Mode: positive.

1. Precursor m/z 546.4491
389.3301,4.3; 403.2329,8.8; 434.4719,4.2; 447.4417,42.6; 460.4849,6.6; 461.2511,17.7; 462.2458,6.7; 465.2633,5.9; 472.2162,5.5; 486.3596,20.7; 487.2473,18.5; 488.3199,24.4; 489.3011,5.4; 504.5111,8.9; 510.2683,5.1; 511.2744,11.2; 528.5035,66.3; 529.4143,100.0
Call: Tentative composition C34H60NO4+. It comes off at 4760 s.

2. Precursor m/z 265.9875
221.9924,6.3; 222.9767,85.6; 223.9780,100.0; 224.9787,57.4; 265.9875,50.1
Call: Reads as inorganic or metal-containing ion. Estimated probability 0.80. It comes off at 4752 s.

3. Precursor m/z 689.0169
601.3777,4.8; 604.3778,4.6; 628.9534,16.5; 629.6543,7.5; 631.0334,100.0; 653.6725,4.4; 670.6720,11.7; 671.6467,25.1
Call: Reads as inorganic or metal-containing ion. This scan alone may not settle the call. Estimated probability 0.78. It comes off at 4723 s.

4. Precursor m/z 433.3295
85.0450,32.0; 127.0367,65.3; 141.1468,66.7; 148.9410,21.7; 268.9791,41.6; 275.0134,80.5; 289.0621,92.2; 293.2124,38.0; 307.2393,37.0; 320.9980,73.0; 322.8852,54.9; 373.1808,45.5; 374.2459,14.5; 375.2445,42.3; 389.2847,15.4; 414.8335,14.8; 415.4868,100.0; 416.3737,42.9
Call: Tentative composition C27H45O4+. Much of the strong signal is not assigned to this ion. It comes off at 4757 s.

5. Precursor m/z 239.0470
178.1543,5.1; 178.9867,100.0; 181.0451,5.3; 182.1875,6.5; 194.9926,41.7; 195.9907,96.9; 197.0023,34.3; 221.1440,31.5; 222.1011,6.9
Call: Reads as inorganic or metal-containing ion. This scan alone may not settle the call. Estimated probability 0.78. It comes off at 4711 s.

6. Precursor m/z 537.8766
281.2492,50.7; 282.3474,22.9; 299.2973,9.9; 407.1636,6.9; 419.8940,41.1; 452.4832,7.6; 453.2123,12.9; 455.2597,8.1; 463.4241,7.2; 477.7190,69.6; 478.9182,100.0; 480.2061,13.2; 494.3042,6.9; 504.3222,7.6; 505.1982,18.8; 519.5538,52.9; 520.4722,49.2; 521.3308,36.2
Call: Reads as inorganic or metal-containing ion. This scan alone may not settle the call. Estimated probability 0.78. It comes off at 4756 s.

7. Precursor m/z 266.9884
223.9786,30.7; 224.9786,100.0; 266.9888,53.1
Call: Reads as inorganic or metal-containing ion. Estimated probability 0.80. It comes off at 4745 s.

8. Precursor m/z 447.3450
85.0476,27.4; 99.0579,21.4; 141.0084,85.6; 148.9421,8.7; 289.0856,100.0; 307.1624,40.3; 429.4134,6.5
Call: Tentative composition C28H47O4+. This scan alone may not settle the call. Much of the strong signal is not assigned to this ion. It comes off at 4744 s.

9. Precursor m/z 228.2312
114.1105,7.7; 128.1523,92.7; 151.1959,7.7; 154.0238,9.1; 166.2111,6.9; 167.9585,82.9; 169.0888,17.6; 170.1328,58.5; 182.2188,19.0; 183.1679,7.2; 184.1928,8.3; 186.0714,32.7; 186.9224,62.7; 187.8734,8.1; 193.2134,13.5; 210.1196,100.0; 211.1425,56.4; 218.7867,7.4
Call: Tentative composition C14H30NO+. Much of the strong signal is not assigned to this ion. It comes off at 4761 s.

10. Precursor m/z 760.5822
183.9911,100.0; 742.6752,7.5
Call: Tentative composition C42H83NO8P+. This scan alone may not settle the call. Estimated probability 0.88. It comes off at 4751 s.
Peak assignments: 183.9911: C7H5O4P+•

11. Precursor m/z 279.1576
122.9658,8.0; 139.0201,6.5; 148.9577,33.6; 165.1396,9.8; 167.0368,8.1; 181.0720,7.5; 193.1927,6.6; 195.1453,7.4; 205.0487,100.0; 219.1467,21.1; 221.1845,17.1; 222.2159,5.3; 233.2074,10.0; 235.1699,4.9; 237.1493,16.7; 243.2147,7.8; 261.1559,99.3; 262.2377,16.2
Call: Composition C16H23O4+; not identified further. This scan alone may not settle the call. Much of the strong signal is not assigned to this ion. It comes off at 4739 s.

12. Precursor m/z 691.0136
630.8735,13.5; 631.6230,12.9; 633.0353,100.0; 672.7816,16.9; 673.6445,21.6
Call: Reads as inorganic or metal-containing ion. This scan alone may not settle the call. Estimated probability 0.78. It comes off at 4740 s.

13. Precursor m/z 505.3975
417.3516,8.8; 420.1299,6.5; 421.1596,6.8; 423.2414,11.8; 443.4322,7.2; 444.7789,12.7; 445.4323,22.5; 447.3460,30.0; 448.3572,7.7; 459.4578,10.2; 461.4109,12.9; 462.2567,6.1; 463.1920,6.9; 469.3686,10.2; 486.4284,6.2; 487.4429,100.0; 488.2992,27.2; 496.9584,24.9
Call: Tentative composition C30H53N2O4+. This scan alone may not settle the call. It comes off at 4749 s.

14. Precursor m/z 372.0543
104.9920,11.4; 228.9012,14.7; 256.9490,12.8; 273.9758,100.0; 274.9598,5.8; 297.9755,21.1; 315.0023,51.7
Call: Reads as inorganic or metal-containing ion. Estimated probability 0.80. It comes off at 4723 s.

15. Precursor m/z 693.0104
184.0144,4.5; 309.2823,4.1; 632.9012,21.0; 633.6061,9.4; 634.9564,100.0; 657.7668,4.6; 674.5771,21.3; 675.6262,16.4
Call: Reads as inorganic or metal-containing ion. Estimated probability 0.65. It comes off at 4721 s.

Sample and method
Species: Homo sapiens
Acquired on: LTQ Orbitrap Velos
Time: 3 hours
Method: lipidomics, positive mode
Material: Calu-3 2B4 cells
Treatment: MERS-CoV delta4b mutant infection
Data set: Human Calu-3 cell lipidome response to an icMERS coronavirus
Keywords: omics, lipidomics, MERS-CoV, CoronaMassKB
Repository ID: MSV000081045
